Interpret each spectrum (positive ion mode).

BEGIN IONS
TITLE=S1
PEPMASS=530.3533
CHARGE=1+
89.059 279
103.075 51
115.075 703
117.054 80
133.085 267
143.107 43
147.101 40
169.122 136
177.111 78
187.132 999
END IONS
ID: Likely formula C24H48O11 ([M+NH4]+, ion C24H52NO11+). Likely class: Fatty Acyls. A better scan would help confirm this. Estimated probability 0.89. Observed at 5.6 min.
Possible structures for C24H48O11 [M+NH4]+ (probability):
  16% O=C(CCCCCCCO)OCCOCCOCCOCCOCCOCCOCCOCCO (in silico)
  84% none of these

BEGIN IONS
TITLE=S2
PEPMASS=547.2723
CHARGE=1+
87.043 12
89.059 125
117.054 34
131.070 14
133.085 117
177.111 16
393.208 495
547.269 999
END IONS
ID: Best ion formula, uncertain: C24H44NaO12+. A better scan would help confirm this. Estimated probability 0.74. Observed at 5.6 min.

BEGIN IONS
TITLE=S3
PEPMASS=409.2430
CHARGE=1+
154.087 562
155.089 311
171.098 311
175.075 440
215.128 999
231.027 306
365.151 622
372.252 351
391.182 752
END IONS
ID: Best ion formula, uncertain: C19H37O9+. This ion alone may not settle the call. Observed at 5.6 min.

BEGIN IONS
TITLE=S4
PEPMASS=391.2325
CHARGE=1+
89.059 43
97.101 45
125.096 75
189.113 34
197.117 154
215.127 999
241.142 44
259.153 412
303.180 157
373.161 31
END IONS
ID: Likely formula C19H34O8 ([M+H]+, ion C19H35O8+). Estimated probability 0.79. Observed at 5.6 min.
Possible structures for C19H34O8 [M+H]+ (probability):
  19% O=C1CCCCCCCC(=O)OCCOCCOCCOCCOCCO1 (in silico)
  81% none of these

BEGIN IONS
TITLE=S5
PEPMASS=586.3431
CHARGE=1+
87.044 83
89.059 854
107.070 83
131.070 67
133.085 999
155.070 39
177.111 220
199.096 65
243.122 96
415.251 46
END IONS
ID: Main product ions: 243.122 C12H19O5+, 177.111 C8H17O4+, 89.059 C4H9O2+, 87.044 C4H7O2+. Likely formula C26H48O13 ([M+NH4]+, ion C26H52NO13+). Estimated probability 0.78. Observed at 5.7 min.

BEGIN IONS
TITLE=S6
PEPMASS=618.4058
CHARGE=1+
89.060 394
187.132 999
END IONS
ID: Likely formula C28H56O13 ([M+NH4]+, ion C28H60NO13+). Likely class: Fatty Acyls. A better scan would help confirm this. Estimated probability 0.92. Observed at 5.7 min.
Possible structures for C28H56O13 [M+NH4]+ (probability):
  14% O=C(CCCCCCCO)OCCOCCOCCOCCOCCOCCOCCOCCOCCOCCO (in silico)
  3% CCCCCC(O)CC(=O)OCCOCCOCCOCCOCCOCCOCCOCCOCCOCCO (in silico)
  83% none of these

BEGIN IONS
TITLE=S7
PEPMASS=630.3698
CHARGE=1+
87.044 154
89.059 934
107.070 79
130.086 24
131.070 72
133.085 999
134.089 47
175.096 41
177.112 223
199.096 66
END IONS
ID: Best ion formula, uncertain: C28H56NO14+. Estimated probability 0.64. Observed at 5.8 min.

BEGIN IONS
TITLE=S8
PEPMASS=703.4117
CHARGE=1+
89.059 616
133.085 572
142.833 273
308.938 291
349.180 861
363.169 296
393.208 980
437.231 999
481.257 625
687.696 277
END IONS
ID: The ion is C32H63O16+. A better scan would help confirm this. Observed at 5.8 min.

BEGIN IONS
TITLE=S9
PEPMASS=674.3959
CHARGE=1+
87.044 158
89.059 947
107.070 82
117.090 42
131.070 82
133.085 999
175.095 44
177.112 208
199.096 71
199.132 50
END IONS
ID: Formula candidates: C30H60NO15+ 0.71. If right, neutral C30H56O15, [M+NH4]+. Under C30H60NO15+: main product ions: 199.096 C10H15O4+, 177.112 C8H17O4+, 131.070 C6H11O3+, 107.070 C4H11O3+, 89.059 C4H9O2+, 87.044 C4H7O2+. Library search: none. Observed at 5.9 min.

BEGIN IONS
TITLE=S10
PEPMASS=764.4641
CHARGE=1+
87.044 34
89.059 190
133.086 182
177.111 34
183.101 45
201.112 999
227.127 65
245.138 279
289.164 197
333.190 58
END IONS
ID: Fragment formulas: 333.190 C16H29O7+, 289.164 C14H25O6+, 245.138 C12H21O5+, 227.127 C12H19O4+, 201.112 C10H17O4+, 89.059 C4H9O2+. Likely formula C34H66O17 ([M+NH4]+, ion C34H70NO17+). Estimated probability 0.83. Observed at 5.9 min.
Possible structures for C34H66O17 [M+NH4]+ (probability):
  15% O=C(O)CCCCCCC(=O)OCCOCCOCCOCCOCCOCCOCCOCCOCCOCCOCCOCCOCCO (in silico)
  85% none of these

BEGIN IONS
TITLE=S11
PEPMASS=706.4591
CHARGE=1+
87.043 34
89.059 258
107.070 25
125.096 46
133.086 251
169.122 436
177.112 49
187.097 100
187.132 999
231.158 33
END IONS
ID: Assigned ions: 187.132 C10H19O3+, 169.122 C10H17O2+, 89.059 C4H9O2+. Likely formula C32H64O15 ([M+NH4]+, ion C32H68NO15+). Likely class: Fatty Acyls. Estimated probability 0.89. Observed at 5.9 min.
Possible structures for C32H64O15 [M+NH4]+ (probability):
  19% O=C(CCCCCCCO)OCCOCCOCCOCCOCCOCCOCCOCCOCCOCCOCCOCCO (in silico)
  81% none of these

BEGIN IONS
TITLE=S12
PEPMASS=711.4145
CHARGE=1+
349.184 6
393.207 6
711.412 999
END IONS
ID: Likely formula C32H64O15 ([M+Na]+, ion C32H64NaO15+). This ion alone may not settle the call. Estimated probability 0.83. Observed at 5.9 min.

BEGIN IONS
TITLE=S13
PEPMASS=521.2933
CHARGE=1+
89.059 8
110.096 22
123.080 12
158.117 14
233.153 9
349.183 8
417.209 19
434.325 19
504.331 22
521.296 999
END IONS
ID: Fragments with one fitting formula: 158.117 C8H16NO2+, 123.080 C8H11O+, 110.096 C7H12N+, 89.059 C4H9O2+. Commonly read as 89.059 (polyethylene glycol unit), though other structures fit. No confident formula. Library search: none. Observed at 6.0 min.

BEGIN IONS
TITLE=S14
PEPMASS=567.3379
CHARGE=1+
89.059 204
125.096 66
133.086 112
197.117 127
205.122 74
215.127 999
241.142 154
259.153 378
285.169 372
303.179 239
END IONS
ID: Likely formula C27H50O12 ([M+H]+, ion C27H51O12+). Estimated probability 0.80. Observed at 6.0 min.

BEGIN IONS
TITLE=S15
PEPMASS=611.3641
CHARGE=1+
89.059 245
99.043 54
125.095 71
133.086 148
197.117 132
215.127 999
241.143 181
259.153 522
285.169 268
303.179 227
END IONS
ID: Best ion formula, uncertain: C29H55O13+. Estimated probability 0.53. Observed at 6.1 min.

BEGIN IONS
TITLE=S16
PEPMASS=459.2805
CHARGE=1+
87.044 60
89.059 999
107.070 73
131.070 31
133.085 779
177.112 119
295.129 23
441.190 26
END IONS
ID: Fragments: 177.112 C8H17O4+, 107.070 C4H11O3+, 89.059 C4H9O2+. Likely decaethylene glycol, OCCOCCOCCOCCOCCOCCOCCOCCOCCOCCO or a close isomer (C20H42O11, [M+H]+). Likely class: Organooxygen compounds. Estimated probability 0.87. Observed at 6.1 min.
Possible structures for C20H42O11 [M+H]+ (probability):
  45% decaethylene glycol, OCCOCCOCCOCCOCCOCCOCCOCCOCCOCCO
  55% none of these

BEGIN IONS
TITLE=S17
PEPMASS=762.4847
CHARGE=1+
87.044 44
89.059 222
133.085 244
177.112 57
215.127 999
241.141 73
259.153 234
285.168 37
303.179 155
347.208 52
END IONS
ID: Fragment formulas: 259.153 C13H23O5+, 215.127 C11H19O4+. Likely formula C35H68O16 ([M+NH4]+, ion C35H72NO16+). Estimated probability 0.76. Observed at 6.3 min.

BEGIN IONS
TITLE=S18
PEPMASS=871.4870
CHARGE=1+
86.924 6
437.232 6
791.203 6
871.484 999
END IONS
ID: The ion is C39H76NaO19+. This ion alone may not settle the call. Observed at 6.4 min.

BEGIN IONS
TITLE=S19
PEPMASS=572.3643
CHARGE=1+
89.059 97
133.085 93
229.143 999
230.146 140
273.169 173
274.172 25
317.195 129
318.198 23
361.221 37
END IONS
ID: Tentatively O=C(CCCCCCCCC(=O)OCCOCCOCCOCCO)OCCOCCOCCOCCO (C26H50O12, [M+NH4]+). Estimated probability 0.66. Observed at 6.5 min.
Possible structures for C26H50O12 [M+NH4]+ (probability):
  66% O=C(CCCCCCCCC(=O)OCCOCCOCCOCCO)OCCOCCOCCOCCO
  34% none of these

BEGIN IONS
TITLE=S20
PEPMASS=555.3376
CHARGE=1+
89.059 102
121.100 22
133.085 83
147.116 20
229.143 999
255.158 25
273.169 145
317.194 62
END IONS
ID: Tentatively O=C(CCCCCCCCC(=O)OCCOCCOCCOCCO)OCCOCCOCCOCCO or a related isomer (C26H50O12, [M+H]+). Estimated probability 0.52. Observed at 6.5 min.
Possible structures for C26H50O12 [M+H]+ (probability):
  41% O=C(CCCCCCCCC(=O)OCCOCCOCCOCCO)OCCOCCOCCOCCO
  8% O=C(O)CCCCCCCCC(=O)OCCOCCOCCOCCOCCOCCOCCOCCO (in silico)
  51% none of these

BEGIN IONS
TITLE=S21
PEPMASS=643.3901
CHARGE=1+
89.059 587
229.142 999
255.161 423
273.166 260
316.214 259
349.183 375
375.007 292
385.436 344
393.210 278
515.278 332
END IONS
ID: Best ion formula, uncertain: C30H59O14+. Observed at 6.6 min.

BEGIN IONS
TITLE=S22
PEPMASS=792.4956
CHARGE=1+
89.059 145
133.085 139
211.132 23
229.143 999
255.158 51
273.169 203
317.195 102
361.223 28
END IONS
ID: Fragment formulas: 273.169 C14H25O5+, 229.143 C12H21O4+. Likely formula C36H70O17 ([M+NH4]+, ion C36H74NO17+). Estimated probability 0.80. Observed at 6.7 min.

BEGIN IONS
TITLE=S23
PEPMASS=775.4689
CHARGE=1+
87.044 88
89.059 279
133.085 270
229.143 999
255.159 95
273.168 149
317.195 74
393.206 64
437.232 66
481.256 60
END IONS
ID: Assigned ions: 317.195 C16H29O6+, 273.168 C14H25O5+, 229.143 C12H21O4+, 89.059 C4H9O2+, 87.044 C4H7O2+. Best ion formula, uncertain: C36H71O17+. Estimated probability 0.59. Observed at 6.8 min.
Possible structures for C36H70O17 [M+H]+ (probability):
  11% O=C(O)CCCCCCCCC(=O)OCCOCCOCCOCCOCCOCCOCCOCCOCCOCCOCCOCCOCCO (in silico)
  3% O=C(CCCCCCCCC(=O)OCCOCCOCCOCCOCCOCCOCCO)OCCOCCOCCOCCOCCOCCO (in silico)
  86% none of these

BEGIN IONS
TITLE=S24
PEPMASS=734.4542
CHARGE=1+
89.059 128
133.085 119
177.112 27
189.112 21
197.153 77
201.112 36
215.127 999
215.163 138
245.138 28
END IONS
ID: Likely formula C33H64O16 ([M+NH4]+, ion C33H68NO16+). Estimated probability 0.82. Observed at 6.8 min.

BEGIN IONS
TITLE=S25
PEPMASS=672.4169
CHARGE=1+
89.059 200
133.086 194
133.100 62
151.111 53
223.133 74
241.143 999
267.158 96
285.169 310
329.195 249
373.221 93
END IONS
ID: Best ion formula, uncertain: C31H62NO14+. Estimated probability 0.75. Observed at 6.9 min.

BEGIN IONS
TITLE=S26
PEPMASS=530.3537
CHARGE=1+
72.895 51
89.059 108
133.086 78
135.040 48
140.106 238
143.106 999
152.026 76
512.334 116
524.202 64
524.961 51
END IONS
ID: Fragments with one fitting formula: 143.106 C8H15O2+, 140.106 C8H14NO+, 89.059 C4H9O2+. No confident formula. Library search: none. Observed at 7.0 min.

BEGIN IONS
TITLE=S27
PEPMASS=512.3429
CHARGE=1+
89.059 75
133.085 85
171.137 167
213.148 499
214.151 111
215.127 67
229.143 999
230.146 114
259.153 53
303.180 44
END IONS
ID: Best ion formula, uncertain: C24H50NO10+. Estimated probability 0.67. Observed at 7.0 min.

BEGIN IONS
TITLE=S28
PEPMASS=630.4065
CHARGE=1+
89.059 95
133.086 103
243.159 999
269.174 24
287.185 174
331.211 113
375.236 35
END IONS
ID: Likely formula C29H56O13 ([M+NH4]+, ion C29H60NO13+). Estimated probability 0.88. Observed at 7.0 min.
Possible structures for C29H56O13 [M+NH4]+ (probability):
  9% O=C(O)CCCCCCCCCC(=O)OCCOCCOCCOCCOCCOCCOCCOCCOCCO (in silico)
  3% O=C(CCCCCCCCCC(=O)OCCOCCOCCOCCOCCO)OCCOCCOCCOCCO (in silico)
  88% none of these

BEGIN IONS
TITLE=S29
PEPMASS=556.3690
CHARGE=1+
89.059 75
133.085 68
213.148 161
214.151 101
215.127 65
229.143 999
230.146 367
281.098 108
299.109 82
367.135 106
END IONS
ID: The ion is C26H54NO11+. A better scan would help confirm this. Estimated probability 0.94. Observed at 7.1 min.

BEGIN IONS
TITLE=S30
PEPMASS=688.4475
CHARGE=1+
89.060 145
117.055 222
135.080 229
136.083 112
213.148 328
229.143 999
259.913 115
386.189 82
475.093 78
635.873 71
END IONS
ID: Likely formula C32H62O14 ([M+NH4]+, ion C32H66NO14+). A better scan would help confirm this. Estimated probability 0.92. Observed at 7.3 min.

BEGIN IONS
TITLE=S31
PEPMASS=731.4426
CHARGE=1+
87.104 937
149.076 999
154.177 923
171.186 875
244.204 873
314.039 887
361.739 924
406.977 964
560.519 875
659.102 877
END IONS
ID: Best ion formula, uncertain: C34H67O16+. A better scan would help confirm this. Observed at 7.3 min.

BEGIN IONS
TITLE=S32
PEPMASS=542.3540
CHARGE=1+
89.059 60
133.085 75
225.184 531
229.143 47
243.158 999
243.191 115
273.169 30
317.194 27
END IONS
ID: Main product ions: 243.158 C13H23O4+, 225.184 C14H25O2+, 89.059 C4H9O2+. Likely formula C25H48O11 ([M+NH4]+, ion C25H52NO11+). Estimated probability 0.80. Observed at 7.7 min.

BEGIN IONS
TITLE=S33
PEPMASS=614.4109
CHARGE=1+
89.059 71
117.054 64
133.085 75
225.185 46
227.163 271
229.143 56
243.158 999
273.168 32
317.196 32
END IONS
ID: Peaks explained: 243.158 C13H23O4+, 227.163 C13H23O3+, 117.054 C5H9O3+, 89.059 C4H9O2+. Likely formula C29H56O12 ([M+NH4]+, ion C29H60NO12+). Estimated probability 0.77. Observed at 7.7 min.

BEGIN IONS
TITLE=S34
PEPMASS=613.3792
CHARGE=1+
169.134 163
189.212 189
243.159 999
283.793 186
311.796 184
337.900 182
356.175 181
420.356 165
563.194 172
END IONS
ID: Best ion formula, uncertain: C29H57O13+. This ion alone may not settle the call. Observed at 7.8 min.

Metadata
Source given for the study: environmental samples
Instrument: LTQ Orbitrap Elite
Preparation in this study: Water extracted by PPL solid-phase extraction; aerosol collected on quartz fiber filters and extracted; LC-MS/MS in positive mode on LTQ Orbitrap Elite.
Latitude and longitude as deposited: 32.58 N, 117.14 W
Material: seawater or river water
Setting: pier ocean water
Method: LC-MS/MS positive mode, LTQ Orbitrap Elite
Site: Imperial Beach
Extract: PPL solid-phase extraction
Title: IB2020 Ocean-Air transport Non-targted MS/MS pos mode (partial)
